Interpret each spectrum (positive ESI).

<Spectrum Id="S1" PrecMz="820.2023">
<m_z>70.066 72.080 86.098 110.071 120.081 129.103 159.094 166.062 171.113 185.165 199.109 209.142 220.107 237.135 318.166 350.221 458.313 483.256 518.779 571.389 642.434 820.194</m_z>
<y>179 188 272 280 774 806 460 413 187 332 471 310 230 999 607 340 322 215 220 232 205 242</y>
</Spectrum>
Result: Fragments with one fitting formula: 120.081 C8H10N+, 110.071 C5H8N3+, 86.098 C5H12N+, 72.080 C4H10N+, 70.066 C4H8N+. Often a marker: 120.081 (phenylalanine immonium), 110.071 (histidine immonium), 86.098 (leucine or isoleucine immonium); isomers are possible. RT = 4.1 min

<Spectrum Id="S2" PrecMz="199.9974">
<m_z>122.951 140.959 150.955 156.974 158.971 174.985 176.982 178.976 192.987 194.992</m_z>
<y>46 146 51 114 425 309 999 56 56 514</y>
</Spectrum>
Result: Likely inorganic or metal-containing ion. RT = 4.3 min

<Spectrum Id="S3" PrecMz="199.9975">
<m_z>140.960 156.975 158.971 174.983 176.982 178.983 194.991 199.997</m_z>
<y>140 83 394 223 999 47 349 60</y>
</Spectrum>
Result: Likely inorganic or metal-containing ion. RT = 4.8 min

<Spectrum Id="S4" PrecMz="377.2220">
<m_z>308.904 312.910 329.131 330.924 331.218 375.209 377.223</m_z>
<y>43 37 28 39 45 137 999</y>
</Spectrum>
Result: Ion formula probably C24H29N2O2+. A better scan would help confirm this. RT = 5.0 min

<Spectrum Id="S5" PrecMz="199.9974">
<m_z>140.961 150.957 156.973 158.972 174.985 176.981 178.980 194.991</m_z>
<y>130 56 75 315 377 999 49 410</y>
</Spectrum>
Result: Likely inorganic or metal-containing ion. RT = 5.3 min

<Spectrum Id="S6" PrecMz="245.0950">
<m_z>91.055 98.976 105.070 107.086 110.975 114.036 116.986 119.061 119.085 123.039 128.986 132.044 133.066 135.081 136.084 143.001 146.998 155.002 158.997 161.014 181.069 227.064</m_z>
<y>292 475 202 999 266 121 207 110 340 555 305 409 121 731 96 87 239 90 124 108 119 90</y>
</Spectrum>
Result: Fragments with one fitting formula: 107.086 C8H11+, 105.070 C8H9+, 91.055 C7H7+. Often a marker: 91.055 (benzyl or tropylium); isomers are possible. RT = 5.7 min

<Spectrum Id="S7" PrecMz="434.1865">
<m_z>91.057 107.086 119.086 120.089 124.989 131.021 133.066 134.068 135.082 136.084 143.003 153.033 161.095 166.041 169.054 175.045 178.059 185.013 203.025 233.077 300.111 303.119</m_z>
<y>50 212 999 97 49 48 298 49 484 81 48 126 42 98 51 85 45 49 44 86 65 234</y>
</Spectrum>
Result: Fragments with one fitting formula: 135.082 C9H11O+, 119.086 C9H11+, 107.086 C8H11+. RT = 5.7 min

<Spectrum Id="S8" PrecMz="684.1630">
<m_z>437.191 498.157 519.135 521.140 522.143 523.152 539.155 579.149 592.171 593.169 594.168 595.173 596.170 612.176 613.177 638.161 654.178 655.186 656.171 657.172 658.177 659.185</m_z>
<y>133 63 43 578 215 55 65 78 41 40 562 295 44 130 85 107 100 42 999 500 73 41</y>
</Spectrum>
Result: Mass differences fit CO to 656.171, CH2O2 to 638.161. RT = 5.8 min

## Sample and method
Organism: Mus musculus
Instrument: impact
Study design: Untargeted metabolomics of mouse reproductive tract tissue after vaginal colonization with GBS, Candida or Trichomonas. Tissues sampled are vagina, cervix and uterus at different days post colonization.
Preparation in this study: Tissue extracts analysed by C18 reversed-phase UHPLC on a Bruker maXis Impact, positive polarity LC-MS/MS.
Treatment: Trichomonas colonization
Method: C18 RP-UHPLC positive maXis Impact
Material: vagina
Repository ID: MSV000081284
